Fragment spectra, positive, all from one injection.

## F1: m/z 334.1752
84.082		190 <C5H10N+>
86.097		347 <C5H12N+>
110.071		240 <C5H8N3+>
118.086		153 <C5H12NO2+>
120.081		406 <C8H10N+>
129.101		314 <C6H13N2O+>
136.075		159 <C8H10NO+>
141.102		302 <C7H13N2O+>
173.128		189 <C8H17N2O2+>
201.124		213 <C9H17N2O3+>
219.133		432 <C9H19N2O4+>
221.105		166
263.139		999 <C14H19N2O3+ loss of C3H5NO>
264.139		204
Annotation: Tentatively Ala-Pro-Phe, CC(N)C(=O)N1CCCC1C(=O)NC(Cc1ccccc1)C(=O)O or a related isomer (C17H23N3O4, [M+H]+). (p = 0.57). tR 2.4 min.
Structure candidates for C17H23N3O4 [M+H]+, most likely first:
  0.57 Ala-Pro-Phe, CC(N)C(=O)N1CCCC1C(=O)NC(Cc1ccccc1)C(=O)O
  0.43 none of these

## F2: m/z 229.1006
125.071		557 <C6H9N2O+>
126.074		42
153.102		110 <C8H13N2O+ loss of C2H4OS>
181.097		999 <C9H13N2O2+ loss of CH4S>
182.099		130
Annotation: Tentatively cyclo(methionylpropyl), CSCCC1NC(=O)C2CCCN2C1=O or a related isomer (C10H16N2O2S, [M+H]+). (p = 0.60). tR 2.4 min.
Structure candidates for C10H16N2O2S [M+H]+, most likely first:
  0.60 cyclo(methionylpropyl), CSCCC1NC(=O)C2CCCN2C1=O
  0.40 none of these

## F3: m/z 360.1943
104.053		143 <C4H10NS+>
116.071		67 <C5H10NO2+>
120.081		141 <C8H10N+>
169.075		51 <C11H9N2+>
181.098		60 <C9H13N2O2+>
183.149		72 <C10H19N2O+>
201.107		46 <C9H17N2OS+>
217.133		158 <C13H17N2O+>
229.104		40
229.155		999 <C11H21N2O3+>
230.158		111
247.111		41 <C10H19N2O3S+>
263.138		127 <C14H19N2O3+ loss of C2H11NOS>
360.193		41 <precursor>
Annotation: Likely formula C16H29N3O4S ([M+H]+, ion C16H30N3O4S+). (p = 0.92). tR 2.7 min.
Structure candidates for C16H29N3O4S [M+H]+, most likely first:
  0.26 Met-Pro-Ile, CCC(C)C(NC(=O)C1CCCN1C(=O)C(N)CCSC)C(=O)O
  0.21 Met-Pro-Leu, CSCCC(N)C(=O)N1CCCC1C(=O)NC(CC(C)C)C(=O)O
  0.53 none of these

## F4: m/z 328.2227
84.045		21
84.082		56 <C5H10N+>
86.097		58 <C5H12N+>
98.060		33
110.072		85 <C5H8N3+>
129.102		76 <C6H13N2O+>
169.133		73 <C9H17N2O+>
183.149		72 <C10H19N2O+>
197.128		34
211.145		31
215.139		999 <C10H19N2O3+>
216.142		121
229.155		363 <C11H21N2O3+ loss of C5H9NO>
230.158		63
Annotation: Tentatively CCC(C)C(NC(=O)C1CCCN1C(=O)C(N)C(C)C)C(=O)O or a related isomer (C16H29N3O4, [M+H]+). (p = 0.52). tR 2.5 min.
Structure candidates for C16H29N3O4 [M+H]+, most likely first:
  0.28 Ile-Pro-Val, CCC(C)C(N)C(=O)N1CCCC1C(=O)NC(C(=O)O)C(C)C
  0.14 Leu-Pro-Val, CC(C)CC(N)C(=O)N1CCCC1C(=O)NC(C(=O)O)C(C)C
  0.08 Diprotin B, CC(C)CC(NC(=O)C1CCCN1C(=O)C(N)C(C)C)C(=O)O
  0.06 CCC(C)C(NC(=O)C1CCCN1C(=O)C(N)C(C)C)C(=O)O
  0.44 none of these

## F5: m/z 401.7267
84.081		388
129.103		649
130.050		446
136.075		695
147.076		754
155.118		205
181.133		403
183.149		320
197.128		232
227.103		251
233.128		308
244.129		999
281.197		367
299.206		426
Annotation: Fragments with one fitting formula: 84.081 C5H10N+. Commonly read as 84.081 (lysine or pipecolate immonium), though other structures fit. No formula scored well. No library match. tR 2.5 min.

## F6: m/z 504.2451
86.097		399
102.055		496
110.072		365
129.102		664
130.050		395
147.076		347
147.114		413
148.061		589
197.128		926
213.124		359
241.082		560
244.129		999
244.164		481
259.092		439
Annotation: Fragments with one fitting formula: 102.055 C4H8NO2+, 86.097 C5H12N+. Commonly read as 86.097 (leucine or isoleucine immonium), though other structures fit. No formula scored well. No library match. tR 2.7 min.

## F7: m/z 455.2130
102.055		87 <C4H8NO2+>
110.071		109 <C5H8N3+>
129.103		134 <C6H13N2O+>
167.082		98 <C8H11N2O2+>
169.133		147 <C9H17N2O+>
181.097		354 <C9H13N2O2+>
183.114		115 <C9H15N2O2+>
183.149		236 <C10H19N2O+>
195.077		101 <C9H11N2O3+>
211.143		100 <C11H19N2O2+>
215.139		999 <C10H19N2O3+>
216.143		160
229.115		115 <C5H17N4O6+>
229.153		115 <C11H21N2O3+>
Annotation: Likely formula C20H30N4O8 ([M+H]+, ion C20H31N4O8+). (p = 0.89). tR 2.4 min.
Structure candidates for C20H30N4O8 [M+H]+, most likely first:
  0.16 CC(C)C(NC(=O)C1CCCN1C(=O)C(CCC(=O)O)NC(=O)C1CCC(=O)N1)C(=O)O (in silico)
  0.84 none of these

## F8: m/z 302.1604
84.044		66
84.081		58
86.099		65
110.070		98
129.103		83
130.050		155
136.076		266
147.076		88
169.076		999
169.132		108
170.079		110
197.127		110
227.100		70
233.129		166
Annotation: Fragments with one fitting formula: 84.081 C5H10N+. No formula scored well. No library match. tR 2.6 min.

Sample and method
Source given for the study: environmental samples
Acquired on: maXis
Preparation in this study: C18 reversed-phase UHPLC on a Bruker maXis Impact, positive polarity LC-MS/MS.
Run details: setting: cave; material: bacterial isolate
Project: Cave Bacteria Metabolic Profiling
